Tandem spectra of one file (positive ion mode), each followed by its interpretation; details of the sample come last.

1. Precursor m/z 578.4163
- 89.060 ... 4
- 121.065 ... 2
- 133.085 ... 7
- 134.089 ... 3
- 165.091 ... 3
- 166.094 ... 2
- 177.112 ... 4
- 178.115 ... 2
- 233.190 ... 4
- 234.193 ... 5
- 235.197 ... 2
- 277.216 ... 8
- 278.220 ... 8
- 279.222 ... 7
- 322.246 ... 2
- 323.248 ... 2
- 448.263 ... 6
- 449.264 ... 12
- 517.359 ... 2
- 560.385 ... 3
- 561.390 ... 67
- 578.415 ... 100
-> Mass differences fit NH3 to 561.390. Fragments with one fitting formula: 89.060 C4H9O2+. Retention time: 1.1 min.

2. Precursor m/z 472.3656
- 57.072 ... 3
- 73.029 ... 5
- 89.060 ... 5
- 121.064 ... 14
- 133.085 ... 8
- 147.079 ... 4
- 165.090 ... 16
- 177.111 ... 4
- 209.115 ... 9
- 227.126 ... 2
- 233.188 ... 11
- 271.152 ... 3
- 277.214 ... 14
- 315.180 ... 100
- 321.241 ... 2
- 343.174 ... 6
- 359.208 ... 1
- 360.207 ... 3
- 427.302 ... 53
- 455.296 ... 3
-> Ion C26H50NO6+, likely [M+NH4]+ of C26H46O6; structure open. (p = 0.85). Retention time: 1.3 min.
Annotated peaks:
73.029: C3H5O2+
121.064: C8H9O+
165.090: C10H13O2+
233.188: C16H25O+
315.180: C16H27O6+ loss of C10H23N
427.302: C24H43O6+ loss of C2H7N
Possible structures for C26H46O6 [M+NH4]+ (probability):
CCOCCOCCOCCOCCOCCOc1ccc(C(C)(C)CC(C)(C)C)cc1 (0.12)
CCCCCCCC(C)(C)c1ccc(OCCOCCOCCOCCOCCO)cc1 (in silico) (0.03)
not listed (0.85)

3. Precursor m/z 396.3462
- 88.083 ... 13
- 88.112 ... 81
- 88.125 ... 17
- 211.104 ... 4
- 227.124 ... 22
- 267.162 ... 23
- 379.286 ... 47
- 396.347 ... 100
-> Best ion formula, uncertain: C24H46NO3+. Retention time: 1.8 min.

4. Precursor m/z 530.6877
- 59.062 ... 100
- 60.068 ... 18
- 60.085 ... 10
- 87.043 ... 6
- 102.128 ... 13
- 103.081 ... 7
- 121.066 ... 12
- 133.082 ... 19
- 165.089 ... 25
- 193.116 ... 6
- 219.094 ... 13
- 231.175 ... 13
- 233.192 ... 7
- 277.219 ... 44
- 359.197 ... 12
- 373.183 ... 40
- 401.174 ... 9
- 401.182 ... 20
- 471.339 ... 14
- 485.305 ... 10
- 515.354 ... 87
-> Fragments with one fitting formula: 121.066 C8H9O+, 102.128 C6H16N+, 87.043 C4H7O2+. Retention time: 1.2 min.

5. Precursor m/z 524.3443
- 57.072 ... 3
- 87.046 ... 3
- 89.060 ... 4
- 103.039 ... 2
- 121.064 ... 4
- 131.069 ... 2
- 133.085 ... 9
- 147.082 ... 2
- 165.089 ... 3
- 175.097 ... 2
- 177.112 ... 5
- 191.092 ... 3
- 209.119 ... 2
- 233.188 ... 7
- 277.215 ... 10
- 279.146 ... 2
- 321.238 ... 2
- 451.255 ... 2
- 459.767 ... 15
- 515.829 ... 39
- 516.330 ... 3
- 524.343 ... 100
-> Fragments with one fitting formula: 103.039 C4H7O3+, 89.060 C4H9O2+. Retention time: 0.7 min.

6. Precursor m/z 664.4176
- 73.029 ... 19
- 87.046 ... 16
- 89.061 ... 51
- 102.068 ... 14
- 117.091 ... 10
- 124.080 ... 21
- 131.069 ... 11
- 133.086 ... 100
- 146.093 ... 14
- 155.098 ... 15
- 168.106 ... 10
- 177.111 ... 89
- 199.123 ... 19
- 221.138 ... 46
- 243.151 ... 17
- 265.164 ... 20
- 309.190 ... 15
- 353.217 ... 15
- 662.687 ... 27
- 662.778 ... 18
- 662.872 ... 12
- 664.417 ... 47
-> Fragments with one fitting formula: 89.061 C4H9O2+, 73.029 C3H5O2+. Often a marker: 89.061 (polyethylene glycol unit); isomers are possible. Formula candidates: C33H63NO10P+, score 0.13. Retention time: 0.3 min.

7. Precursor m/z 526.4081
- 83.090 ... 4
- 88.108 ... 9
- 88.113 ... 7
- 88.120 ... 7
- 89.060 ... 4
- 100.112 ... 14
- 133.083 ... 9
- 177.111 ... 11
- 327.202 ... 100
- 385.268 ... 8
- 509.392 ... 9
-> Fragments with one fitting formula: 100.112 C6H14N+, 88.113 C5H14N+. Formula candidates: C30H56NO6+, score 0.33. Retention time: 1.8 min.

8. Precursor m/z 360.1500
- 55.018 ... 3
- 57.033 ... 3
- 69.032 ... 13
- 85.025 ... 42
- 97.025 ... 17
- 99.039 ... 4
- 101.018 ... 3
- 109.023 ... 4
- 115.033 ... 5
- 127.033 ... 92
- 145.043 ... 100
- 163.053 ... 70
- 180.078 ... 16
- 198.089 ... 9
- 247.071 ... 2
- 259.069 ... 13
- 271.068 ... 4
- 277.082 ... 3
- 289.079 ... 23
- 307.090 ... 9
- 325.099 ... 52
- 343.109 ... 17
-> Formula candidates: C15H27N3O3PS+, score 0.09. Retention time: 0.3 min.

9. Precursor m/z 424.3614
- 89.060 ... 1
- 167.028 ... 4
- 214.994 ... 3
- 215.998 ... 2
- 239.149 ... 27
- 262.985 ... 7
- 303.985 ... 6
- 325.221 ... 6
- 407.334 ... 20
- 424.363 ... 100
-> Best ion formula, uncertain: C22H50NO6+. This spectrum alone may not be enough to confirm it. (p = 0.58). Retention time: 0.1 min.
Annotated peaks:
239.149: C10H23O6+ loss of C12H27N
407.334: C22H47O6+ loss of NH3
424.363: C22H50NO6+ precursor
Possible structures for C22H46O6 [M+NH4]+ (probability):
Laureth-5, CCCCCCCCCCCCOCCOCCOCCOCCOCCO (0.36)
CCCCCCC(C)CCCCOCCOCCOCCOCCOCCO (0.03)
not listed (0.61)

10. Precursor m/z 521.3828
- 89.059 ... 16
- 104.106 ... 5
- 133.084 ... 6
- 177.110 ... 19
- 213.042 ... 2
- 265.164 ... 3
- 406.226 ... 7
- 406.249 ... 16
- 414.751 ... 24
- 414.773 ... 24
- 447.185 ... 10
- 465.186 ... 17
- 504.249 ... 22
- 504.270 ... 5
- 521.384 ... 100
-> Fragments with one fitting formula: 104.106 C5H14NO+, 89.059 C4H9O2+. Often a marker: 104.106 (choline), 89.059 (polyethylene glycol unit); isomers are possible. Retention time: 2.0 min.

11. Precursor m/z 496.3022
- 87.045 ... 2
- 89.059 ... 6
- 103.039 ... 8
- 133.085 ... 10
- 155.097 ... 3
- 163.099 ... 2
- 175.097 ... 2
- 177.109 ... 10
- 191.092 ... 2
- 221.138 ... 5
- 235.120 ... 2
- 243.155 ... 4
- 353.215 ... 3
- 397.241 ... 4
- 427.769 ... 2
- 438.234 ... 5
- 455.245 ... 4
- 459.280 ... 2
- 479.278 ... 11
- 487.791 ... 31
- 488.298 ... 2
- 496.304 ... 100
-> Mass differences fit NH3 to 479.278. Fragments with one fitting formula: 103.039 C4H7O3+, 89.059 C4H9O2+, 87.045 C4H7O2+. Often a marker: 89.059 (polyethylene glycol unit); isomers are possible. Retention time: 0.3 min.

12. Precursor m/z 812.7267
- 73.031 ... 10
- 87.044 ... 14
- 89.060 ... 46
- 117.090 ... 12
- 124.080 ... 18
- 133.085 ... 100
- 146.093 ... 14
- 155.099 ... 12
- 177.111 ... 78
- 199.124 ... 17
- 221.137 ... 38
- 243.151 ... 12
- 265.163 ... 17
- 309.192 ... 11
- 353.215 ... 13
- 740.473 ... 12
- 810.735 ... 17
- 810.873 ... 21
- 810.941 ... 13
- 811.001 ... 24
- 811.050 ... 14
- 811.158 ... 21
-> Fragments with one fitting formula: 89.060 C4H9O2+, 87.044 C4H7O2+. Often a marker: 89.060 (polyethylene glycol unit); isomers are possible. Retention time: 0.3 min.

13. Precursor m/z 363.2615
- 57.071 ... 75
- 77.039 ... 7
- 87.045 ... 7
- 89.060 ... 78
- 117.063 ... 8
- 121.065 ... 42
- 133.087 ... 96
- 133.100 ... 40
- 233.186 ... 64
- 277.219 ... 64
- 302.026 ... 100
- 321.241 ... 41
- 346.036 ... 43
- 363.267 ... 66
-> Fragments with one fitting formula: 89.060 C4H9O2+, 77.039 C6H5+. Often a marker: 89.060 (polyethylene glycol unit); isomers are possible. Retention time: 0.9 min.

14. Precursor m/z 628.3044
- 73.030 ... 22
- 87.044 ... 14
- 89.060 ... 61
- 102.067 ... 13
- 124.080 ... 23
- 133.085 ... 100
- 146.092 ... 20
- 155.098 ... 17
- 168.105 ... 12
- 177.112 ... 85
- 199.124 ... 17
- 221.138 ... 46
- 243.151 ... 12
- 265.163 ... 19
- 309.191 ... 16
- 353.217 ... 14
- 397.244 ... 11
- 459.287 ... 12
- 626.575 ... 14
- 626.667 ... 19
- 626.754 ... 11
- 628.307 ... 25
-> Fragments with one fitting formula: 89.060 C4H9O2+, 87.044 C4H7O2+, 73.030 C3H5O2+. Often a marker: 89.060 (polyethylene glycol unit); isomers are possible. Retention time: 0.3 min.

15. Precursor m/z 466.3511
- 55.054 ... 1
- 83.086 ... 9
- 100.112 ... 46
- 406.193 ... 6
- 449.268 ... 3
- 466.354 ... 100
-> Formula candidates: C27H48NO5+, score 0.68. The first would be C27H47NO5 as [M+H]+. Assuming C27H48NO5+: fragments: 100.112 C6H14N+, 83.086 C6H11+. Retention time: 1.5 min.

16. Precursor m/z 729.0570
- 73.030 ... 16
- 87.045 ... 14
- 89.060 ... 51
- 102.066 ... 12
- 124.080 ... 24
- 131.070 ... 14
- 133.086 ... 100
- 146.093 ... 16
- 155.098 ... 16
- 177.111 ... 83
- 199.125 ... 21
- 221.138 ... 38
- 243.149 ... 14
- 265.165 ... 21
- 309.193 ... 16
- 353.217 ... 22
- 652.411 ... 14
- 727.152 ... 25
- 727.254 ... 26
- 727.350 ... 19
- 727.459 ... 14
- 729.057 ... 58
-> Fragments with one fitting formula: 89.060 C4H9O2+, 87.045 C4H7O2+. Often a marker: 89.060 (polyethylene glycol unit); isomers are possible. Retention time: 0.3 min.

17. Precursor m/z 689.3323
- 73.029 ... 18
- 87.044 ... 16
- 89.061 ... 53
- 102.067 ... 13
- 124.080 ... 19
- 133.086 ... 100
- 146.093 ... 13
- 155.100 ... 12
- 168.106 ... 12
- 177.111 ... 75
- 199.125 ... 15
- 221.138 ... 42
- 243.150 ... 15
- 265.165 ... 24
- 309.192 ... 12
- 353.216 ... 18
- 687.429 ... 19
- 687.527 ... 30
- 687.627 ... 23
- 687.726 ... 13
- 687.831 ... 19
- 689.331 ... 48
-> Fragments with one fitting formula: 89.061 C4H9O2+, 87.044 C4H7O2+, 73.029 C3H5O2+. Often a marker: 89.061 (polyethylene glycol unit); isomers are possible. Retention time: 0.3 min.

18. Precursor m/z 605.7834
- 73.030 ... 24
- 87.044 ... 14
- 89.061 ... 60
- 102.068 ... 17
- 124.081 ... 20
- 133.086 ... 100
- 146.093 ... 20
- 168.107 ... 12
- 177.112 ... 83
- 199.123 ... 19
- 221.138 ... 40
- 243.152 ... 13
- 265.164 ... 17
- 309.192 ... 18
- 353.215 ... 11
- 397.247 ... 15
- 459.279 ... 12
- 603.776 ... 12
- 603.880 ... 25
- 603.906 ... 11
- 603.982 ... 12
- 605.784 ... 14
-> Fragments with one fitting formula: 89.061 C4H9O2+, 87.044 C4H7O2+. Often a marker: 89.061 (polyethylene glycol unit); isomers are possible. Retention time: 0.3 min.

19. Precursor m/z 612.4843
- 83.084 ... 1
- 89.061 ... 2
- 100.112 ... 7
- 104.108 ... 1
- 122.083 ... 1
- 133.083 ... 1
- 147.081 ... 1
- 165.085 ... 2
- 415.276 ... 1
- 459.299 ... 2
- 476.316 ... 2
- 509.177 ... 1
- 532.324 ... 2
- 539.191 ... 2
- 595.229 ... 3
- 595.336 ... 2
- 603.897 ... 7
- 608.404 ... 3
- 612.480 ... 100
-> Fragments with one fitting formula: 100.112 C6H14N+, 83.084 C6H11+. Retention time: 1.9 min.

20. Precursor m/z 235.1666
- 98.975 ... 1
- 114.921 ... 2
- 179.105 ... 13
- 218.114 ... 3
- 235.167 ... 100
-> Best ion formula, uncertain: C13H24NaO2+. (p = 0.55). Retention time: 0.1 min.
Annotated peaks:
179.105: C9H16NaO2+ loss of C4H8
235.167: C13H24NaO2+ precursor

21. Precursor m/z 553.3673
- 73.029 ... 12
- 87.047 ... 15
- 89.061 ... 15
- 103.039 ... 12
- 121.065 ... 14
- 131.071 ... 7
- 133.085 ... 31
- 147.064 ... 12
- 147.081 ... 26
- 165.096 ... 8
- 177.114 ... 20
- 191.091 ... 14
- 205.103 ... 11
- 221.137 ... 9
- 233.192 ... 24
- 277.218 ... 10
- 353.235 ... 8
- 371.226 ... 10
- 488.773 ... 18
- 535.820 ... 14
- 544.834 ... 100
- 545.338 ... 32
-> Fragments with one fitting formula: 103.039 C4H7O3+, 89.061 C4H9O2+, 73.029 C3H5O2+. Often a marker: 89.061 (polyethylene glycol unit); isomers are possible. Retention time: 0.8 min.

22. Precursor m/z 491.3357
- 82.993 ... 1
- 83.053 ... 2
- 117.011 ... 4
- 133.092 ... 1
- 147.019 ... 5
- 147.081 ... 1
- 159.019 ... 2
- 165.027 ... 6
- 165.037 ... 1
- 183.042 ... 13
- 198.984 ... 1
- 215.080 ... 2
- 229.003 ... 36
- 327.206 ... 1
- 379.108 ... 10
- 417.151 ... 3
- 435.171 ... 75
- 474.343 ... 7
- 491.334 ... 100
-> Ion formula C27H48NaO6+; adduct and structure open. This ion alone may not settle the call. Some main peaks are unassigned, so the spectrum may be mixed. Retention time: 1.9 min.

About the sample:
Species: Rattus norvegicus
Study design: Rats selectively bred for low (LCR) or high (HCR) running capacity were sampled at rest or after 10 minutes of exercise. Mitochondria isolated from gastrocnemius muscle were profiled by lipidomics-style LC-MS. The design compares exercise versus rest and the two lines.
Sample metadata: treatment: rest (no exercise); method: positive mode; strain: high capacity runner (HCR); material: isolated skeletal muscle mitochondria (gastrocnemius)
Project: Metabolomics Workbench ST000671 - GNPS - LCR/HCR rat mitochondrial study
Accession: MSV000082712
